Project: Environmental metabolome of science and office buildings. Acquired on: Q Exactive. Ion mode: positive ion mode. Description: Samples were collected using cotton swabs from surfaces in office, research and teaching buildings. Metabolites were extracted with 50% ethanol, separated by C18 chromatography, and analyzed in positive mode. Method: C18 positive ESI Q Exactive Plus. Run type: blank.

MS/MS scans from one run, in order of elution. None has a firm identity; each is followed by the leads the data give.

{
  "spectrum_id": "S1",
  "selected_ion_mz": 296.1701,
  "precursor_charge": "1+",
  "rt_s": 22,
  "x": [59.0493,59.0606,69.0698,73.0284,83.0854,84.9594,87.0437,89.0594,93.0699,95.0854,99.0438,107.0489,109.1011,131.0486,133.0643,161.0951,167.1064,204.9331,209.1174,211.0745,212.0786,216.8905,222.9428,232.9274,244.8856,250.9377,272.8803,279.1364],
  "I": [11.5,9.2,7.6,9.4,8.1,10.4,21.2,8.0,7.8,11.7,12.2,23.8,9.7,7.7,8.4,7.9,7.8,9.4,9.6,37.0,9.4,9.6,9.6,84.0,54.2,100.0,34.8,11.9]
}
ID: Best ion formula, uncertain: C12H26NO7+. This spectrum alone may not be enough to confirm it. Much of the strong signal is not assigned to this ion.

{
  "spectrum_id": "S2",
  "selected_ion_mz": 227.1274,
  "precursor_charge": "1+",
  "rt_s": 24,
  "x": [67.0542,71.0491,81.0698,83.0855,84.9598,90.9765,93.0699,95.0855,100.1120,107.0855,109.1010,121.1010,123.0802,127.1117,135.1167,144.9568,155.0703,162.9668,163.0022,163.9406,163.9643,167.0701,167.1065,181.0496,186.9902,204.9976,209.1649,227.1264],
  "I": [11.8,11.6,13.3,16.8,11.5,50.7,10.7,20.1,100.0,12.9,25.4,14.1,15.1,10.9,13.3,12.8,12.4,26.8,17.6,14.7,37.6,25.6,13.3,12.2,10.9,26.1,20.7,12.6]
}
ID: Best ion formula, uncertain: C12H19O4+. Much of the strong signal is not assigned to this ion.

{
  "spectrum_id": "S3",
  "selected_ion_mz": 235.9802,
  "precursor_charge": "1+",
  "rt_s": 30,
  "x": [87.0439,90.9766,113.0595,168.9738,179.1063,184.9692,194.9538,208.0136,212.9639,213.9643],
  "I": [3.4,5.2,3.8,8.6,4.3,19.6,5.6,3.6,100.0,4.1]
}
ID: Likely inorganic or metal-containing ion.

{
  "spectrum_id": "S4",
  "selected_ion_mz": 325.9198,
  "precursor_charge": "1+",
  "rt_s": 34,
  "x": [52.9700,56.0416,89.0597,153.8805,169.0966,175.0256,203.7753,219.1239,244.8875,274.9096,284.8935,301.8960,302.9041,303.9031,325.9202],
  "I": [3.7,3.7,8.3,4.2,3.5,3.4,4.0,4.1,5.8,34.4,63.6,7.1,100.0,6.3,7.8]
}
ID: Likely inorganic or metal-containing ion.

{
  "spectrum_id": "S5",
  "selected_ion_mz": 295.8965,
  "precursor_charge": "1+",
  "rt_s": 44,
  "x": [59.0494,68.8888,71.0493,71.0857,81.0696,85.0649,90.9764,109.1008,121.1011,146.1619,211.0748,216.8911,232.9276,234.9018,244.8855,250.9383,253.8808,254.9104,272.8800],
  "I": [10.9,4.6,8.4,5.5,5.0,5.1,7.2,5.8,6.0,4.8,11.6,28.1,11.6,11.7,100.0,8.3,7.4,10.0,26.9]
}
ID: Likely inorganic or metal-containing ion.

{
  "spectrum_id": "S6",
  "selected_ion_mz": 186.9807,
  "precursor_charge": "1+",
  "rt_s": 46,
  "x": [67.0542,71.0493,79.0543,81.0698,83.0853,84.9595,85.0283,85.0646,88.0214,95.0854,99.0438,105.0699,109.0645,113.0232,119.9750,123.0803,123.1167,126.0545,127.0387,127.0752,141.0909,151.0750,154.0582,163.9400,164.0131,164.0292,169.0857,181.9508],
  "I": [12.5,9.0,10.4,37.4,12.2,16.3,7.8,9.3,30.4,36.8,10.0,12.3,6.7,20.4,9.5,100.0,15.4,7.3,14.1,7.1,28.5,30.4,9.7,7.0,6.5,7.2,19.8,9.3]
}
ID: No confident match or formula.

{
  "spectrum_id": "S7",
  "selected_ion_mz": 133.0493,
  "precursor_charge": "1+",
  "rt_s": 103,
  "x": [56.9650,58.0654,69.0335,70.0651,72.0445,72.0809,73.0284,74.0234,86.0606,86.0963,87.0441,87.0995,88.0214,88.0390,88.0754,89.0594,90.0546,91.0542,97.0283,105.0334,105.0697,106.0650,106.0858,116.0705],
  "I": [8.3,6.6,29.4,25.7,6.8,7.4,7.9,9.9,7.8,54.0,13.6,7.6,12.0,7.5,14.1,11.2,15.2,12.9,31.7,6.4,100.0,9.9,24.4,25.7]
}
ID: Mass differences fit 2 H2O to 97.0283, CO2 to 89.0594, CH2O2 to 87.0441, CH2O2 + H2O to 69.0335. By mass alone: 89.0594 C4H9O2+, 88.0390 C3H6NO2+, 87.0441 C4H7O2+, 74.0234 C2H4NO2+, 73.0284 C3H5O2+, 72.0445 C3H6NO+, 70.0651 C4H8N+, 69.0335 C4H5O+. Commonly read as 70.0651 (proline immonium), though other structures fit.

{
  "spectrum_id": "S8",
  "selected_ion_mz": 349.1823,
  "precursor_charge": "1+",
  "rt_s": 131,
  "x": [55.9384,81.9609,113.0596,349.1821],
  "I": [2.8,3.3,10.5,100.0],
  "annotation": ["","","C6H9O2+","C20H29O3S+ precursor"]
}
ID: Best ion formula, uncertain: C20H29O3S+.
Ranked candidates for C20H28O3S [M+H]+: 0.41 ethyl dibunate, CCOS(=O)(=O)c1cc(C(C)(C)C)cc2cc(C(C)(C)C)ccc12; 0.59 none of these

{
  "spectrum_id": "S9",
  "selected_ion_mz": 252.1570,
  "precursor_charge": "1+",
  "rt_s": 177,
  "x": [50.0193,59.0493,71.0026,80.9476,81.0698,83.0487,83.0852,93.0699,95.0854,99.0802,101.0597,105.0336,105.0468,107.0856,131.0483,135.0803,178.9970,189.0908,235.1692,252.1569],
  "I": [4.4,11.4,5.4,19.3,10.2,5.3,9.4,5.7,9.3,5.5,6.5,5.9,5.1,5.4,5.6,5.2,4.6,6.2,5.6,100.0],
  "annotation": ["","C3H7O+","","","C6H9+","C5H7O+","C6H11+","C7H9+","C7H11+","C6H11O+","C5H9O2+","C7H5O+","","C8H11+","","C9H11O+","","","","C12H23NNaO3+ precursor"]
}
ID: Ion C12H23NNaO3+, likely [M+Na]+ of C12H23NO3; structure open. This ion alone may not settle the call.

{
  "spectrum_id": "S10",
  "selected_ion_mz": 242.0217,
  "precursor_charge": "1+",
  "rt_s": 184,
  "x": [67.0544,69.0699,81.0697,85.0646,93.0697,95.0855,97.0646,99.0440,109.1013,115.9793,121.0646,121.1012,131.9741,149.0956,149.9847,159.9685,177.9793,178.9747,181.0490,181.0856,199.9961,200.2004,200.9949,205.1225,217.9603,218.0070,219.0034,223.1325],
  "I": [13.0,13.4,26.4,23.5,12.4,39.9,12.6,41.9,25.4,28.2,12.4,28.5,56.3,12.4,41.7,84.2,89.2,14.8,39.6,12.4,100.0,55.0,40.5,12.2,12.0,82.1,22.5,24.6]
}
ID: Likely iron adduct ion: FeC7H12N3O3+.

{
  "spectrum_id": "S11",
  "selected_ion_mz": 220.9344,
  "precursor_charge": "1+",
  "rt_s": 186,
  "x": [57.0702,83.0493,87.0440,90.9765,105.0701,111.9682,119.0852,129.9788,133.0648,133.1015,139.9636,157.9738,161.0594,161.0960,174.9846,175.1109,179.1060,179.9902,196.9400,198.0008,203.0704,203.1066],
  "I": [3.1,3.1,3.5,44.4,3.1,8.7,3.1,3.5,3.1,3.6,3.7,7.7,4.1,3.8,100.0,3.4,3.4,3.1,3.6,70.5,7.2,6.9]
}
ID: Likely inorganic or metal-containing ion.

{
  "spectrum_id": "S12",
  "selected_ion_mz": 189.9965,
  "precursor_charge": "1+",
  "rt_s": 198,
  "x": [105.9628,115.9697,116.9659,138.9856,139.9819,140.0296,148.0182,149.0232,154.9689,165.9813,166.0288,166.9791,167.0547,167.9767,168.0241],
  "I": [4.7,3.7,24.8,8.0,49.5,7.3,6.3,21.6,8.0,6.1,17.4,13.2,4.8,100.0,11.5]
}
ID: Likely inorganic or metal-containing ion.

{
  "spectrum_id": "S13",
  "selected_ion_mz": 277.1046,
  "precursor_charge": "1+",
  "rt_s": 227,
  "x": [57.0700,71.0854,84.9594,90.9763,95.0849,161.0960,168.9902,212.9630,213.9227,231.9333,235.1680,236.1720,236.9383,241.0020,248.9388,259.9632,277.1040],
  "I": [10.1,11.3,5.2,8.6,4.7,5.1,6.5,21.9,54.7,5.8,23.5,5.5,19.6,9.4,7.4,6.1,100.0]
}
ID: By mass alone: 95.0849 C7H11+, 71.0854 C5H11+, 57.0700 C4H9+.

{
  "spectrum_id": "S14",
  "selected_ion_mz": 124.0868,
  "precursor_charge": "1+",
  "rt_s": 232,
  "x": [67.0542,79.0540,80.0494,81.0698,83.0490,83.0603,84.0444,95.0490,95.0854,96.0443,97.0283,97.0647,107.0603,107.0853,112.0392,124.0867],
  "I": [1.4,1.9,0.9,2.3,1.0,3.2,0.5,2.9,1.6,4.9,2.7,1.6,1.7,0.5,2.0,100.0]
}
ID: Ion formula C6H10N3+; adduct and structure open.

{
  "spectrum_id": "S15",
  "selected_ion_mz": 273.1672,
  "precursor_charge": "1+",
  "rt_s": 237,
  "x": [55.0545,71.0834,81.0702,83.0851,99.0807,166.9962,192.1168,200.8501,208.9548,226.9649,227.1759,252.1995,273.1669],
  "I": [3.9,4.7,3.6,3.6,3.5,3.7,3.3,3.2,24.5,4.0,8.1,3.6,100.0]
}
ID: By mass alone: 83.0851 C6H11+, 81.0702 C6H9+, 55.0545 C4H7+.

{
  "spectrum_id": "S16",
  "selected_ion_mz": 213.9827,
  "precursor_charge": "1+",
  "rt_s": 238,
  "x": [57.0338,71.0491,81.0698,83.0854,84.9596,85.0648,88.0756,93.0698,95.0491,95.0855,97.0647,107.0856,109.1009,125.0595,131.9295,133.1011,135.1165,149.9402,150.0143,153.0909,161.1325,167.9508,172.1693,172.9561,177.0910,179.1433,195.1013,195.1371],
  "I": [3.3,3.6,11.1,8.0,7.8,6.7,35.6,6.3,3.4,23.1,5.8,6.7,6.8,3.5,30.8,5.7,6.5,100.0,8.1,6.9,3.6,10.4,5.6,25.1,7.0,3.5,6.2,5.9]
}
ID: Unknown.

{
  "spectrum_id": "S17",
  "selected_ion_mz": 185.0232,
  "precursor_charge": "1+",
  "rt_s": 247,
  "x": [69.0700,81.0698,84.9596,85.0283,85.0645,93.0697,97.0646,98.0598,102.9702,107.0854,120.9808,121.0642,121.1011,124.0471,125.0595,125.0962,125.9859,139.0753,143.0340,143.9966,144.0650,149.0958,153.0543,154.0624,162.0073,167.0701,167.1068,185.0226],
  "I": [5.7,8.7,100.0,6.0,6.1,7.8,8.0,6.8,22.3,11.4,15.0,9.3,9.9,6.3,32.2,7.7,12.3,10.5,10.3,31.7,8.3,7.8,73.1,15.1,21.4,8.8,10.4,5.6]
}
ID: No annotation.

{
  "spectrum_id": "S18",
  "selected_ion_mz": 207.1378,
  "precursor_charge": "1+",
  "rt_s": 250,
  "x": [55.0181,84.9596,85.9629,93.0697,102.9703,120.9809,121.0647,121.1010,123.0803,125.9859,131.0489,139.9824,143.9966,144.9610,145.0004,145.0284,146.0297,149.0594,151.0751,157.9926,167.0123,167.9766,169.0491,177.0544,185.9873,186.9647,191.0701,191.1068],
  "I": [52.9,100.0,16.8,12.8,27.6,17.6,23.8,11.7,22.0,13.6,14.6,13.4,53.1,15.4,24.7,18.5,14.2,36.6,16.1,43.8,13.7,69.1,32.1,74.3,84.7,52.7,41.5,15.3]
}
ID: Ion formula C13H19O2+; adduct and structure open. A better scan would help confirm this. Much of the strong signal is not assigned to this ion.

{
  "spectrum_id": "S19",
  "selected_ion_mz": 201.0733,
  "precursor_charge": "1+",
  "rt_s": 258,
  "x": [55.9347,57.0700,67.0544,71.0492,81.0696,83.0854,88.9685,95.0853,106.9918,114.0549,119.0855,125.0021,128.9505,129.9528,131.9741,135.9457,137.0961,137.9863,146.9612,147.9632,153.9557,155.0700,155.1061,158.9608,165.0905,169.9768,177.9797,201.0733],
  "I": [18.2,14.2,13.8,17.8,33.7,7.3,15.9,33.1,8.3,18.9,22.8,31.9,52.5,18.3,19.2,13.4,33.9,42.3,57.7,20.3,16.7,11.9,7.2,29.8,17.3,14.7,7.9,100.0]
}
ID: Best ion formula, uncertain: C7H14NaO5+. This spectrum alone may not be enough to confirm it. Much of the strong signal is not assigned to this ion.
